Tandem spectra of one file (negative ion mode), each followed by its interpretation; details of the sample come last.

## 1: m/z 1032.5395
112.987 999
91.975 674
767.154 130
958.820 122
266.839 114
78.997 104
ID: Best ion formula, uncertain: C50H82NO21-. This scan alone may not settle the call. (p = 0.71). RT = 598 s Energy setting: 27.5.
Peak formulas, by exact mass: 112.987 C4HO4-

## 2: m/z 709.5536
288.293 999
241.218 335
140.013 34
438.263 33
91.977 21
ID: Formula candidates: C37H78N2O8P- 0.17. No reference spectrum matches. RT = 601 s Energy setting: 27.5.

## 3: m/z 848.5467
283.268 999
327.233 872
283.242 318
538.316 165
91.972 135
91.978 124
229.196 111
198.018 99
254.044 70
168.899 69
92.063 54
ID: Best ion formula, uncertain: C47H79NO10P-. This scan alone may not settle the call. RT = 601 s Energy setting: 27.5.

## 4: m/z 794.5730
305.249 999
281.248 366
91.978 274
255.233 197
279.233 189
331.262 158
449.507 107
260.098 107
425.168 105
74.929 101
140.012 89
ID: C45H81NO8P-; most likely C45H82NO8P as [M-H]-. No structure assigned. Likely class: Glycerophospholipids. (p = 0.91). RT = 602 s Energy setting: 27.5.
Peak formulas, by exact mass: 449.507 C32H65-; 305.249 C20H33O2-; 281.248 C18H33O2-; 279.233 C18H31O2-; 255.233 C16H31O2-; 140.012 C2H7NO4P-
Ranked candidates for C45H82NO8P [M-H]-: PE-NMe2(18:1(11Z)/20:3(5Z,8Z,11Z)), CCCCCCC=CCCCCCCCCCC(=O)OCC(COP(=O)(O)OCCN(C)C)OC(=O)CCCC=CCC=CCC=CCCCCCCCC, p=14%; PE-NMe2(20:3(5Z,8Z,11Z)/18:1(9Z)), CCCCCCCCC=CCC=CCC=CCCCC(=O)OCC(COP(=O)(O)OCCN(C)C)OC(=O)CCCCCCCC=CCCCCCCCC, p=12%; none of these, p=74%

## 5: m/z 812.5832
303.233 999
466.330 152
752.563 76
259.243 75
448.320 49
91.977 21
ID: Tentatively the lipid PC O-36:4 (C44H82NO7P, [M+HCOO]-). (p = 0.59). RT = 607 s Energy setting: 27.5.
Peak formulas, by exact mass: 752.563 C43H79NO7P-; 466.330 C23H49NO6P-; 448.320 C23H47NO5P-; 303.233 C20H31O2-; 259.243 C19H31-

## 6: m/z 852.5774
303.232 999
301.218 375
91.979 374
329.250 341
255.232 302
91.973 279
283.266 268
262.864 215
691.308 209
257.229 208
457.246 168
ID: C47H83NO10P-; most likely C46H82NO8P as [M+HCOO]-. No structure assigned. Likely class: Glycerophospholipids. (p = 0.80). RT = 608 s Energy setting: 27.5.
Peak formulas, by exact mass: 329.250 C22H33O2-; 303.232 C20H31O2-; 301.218 C20H29O2-; 283.266 C18H35O2-; 257.229 C19H29-; 255.232 C16H31O2-

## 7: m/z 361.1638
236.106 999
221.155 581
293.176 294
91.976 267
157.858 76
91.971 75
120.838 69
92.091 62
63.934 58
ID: C18H26NaO6-; most likely C17H26O4 as [M-H+HCOONa]-. No structure assigned. This ion alone may not settle the call. (p = 0.72). RT = 608 s Energy setting: 27.5.
Peak formulas, by exact mass: 236.106 C13H16O4-•; 221.155 C14H21O2-

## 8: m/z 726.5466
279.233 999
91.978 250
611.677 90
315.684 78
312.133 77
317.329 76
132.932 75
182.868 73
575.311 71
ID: Tentatively the lipid PE O-36:3 (C41H78NO7P, [M-H]-). (p = 0.61). RT = 608 s Energy setting: 27.5.
Peak formulas, by exact mass: 279.233 C18H31O2-

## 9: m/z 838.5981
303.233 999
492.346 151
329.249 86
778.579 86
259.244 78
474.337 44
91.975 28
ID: C47H85NO9P-; most likely C46H84NO7P as [M+HCOO]-. No structure assigned. Likely class: Glycerophospholipids. (p = 0.93). RT = 611 s Energy setting: 27.5.
Peak formulas, by exact mass: 778.579 C45H81NO7P-; 492.346 C25H51NO6P-; 474.337 C25H49NO5P-; 329.249 C22H33O2-; 303.233 C20H31O2-; 259.244 C19H31-

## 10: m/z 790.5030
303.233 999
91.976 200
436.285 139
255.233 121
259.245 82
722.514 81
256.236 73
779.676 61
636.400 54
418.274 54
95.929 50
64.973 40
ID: Probably PE O-36:5, C41H74NO7P, as [M-H+HCOONa]-. This ion alone may not settle the call. (p = 0.89). RT = 614 s Energy setting: 27.5.
Peak formulas, by exact mass: 636.400 C33H60NNaO7P-; 259.245 C19H31-; 255.233 C16H31O2-

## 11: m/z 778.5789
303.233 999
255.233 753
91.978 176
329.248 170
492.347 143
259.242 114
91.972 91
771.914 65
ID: C45H81NO7P-; most likely C45H82NO7P as [M-H]-. No structure assigned. Likely class: Glycerophospholipids. (p = 0.88). RT = 614 s Energy setting: 27.5.
Peak formulas, by exact mass: 492.347 C25H51NO6P-; 329.248 C22H33O2-; 303.233 C20H31O2-; 259.242 C19H31-; 255.233 C16H31O2-

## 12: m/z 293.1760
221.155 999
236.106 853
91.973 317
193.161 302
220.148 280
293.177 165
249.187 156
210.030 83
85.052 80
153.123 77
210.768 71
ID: [M-H]- of C17H26O4; probably CC(C)(C)C1=CC(O)(CCC(=O)O)C=C(C(C)(C)C)C1=O or a near isomer. Likely class: Prenol lipids. (p = 0.79). RT = 615 s Energy setting: 27.5.
Peak formulas, by exact mass: 293.177 precursor; 249.187 C16H25O2-; 236.106 C13H16O4-•; 221.155 C14H21O2-; 220.148 C14H20O2-•; 193.161 C13H21O-
Ranked candidates for C17H26O4 [M-H]-: CC(C)(C)C1=CC(O)(CCC(=O)O)C=C(C(C)(C)C)C1=O, p=43%; none of these, p=57%

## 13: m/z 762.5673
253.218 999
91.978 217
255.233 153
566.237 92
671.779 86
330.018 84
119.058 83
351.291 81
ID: Tentatively the lipid PC O-32:1 (C40H80NO7P, [M+HCOO]-). (p = 0.62). RT = 615 s Energy setting: 27.5.
Peak formulas, by exact mass: 351.291 C22H39O3-; 255.233 C16H31O2-; 253.218 C16H29O2-

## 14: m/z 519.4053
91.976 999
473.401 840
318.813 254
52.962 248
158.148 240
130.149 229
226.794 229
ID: Best ion formula, uncertain: C32H55O5-. (p = 0.81). RT = 618 s Energy setting: 27.5.
Peak formulas, by exact mass: 473.401 C31H53O3-

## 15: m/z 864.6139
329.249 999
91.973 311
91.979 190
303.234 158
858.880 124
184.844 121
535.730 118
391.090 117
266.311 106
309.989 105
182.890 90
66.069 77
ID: C49H87NO9P-; most likely C48H86NO7P as [M+HCOO]-. No structure assigned. Likely class: Glycerophospholipids. This scan alone may not settle the call. (p = 0.80). RT = 618 s Energy setting: 27.5.
Peak formulas, by exact mass: 329.249 C22H33O2-; 309.989 C12H7O8P-•; 303.234 C20H31O2-

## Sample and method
Organism: Mus musculus
Acquired on: Thermo Q Exactive Orbitrap
Medium: control diet
Treatment: dimethyl fumarate
Material: blood plasma
Sample: diet: ctrl
Data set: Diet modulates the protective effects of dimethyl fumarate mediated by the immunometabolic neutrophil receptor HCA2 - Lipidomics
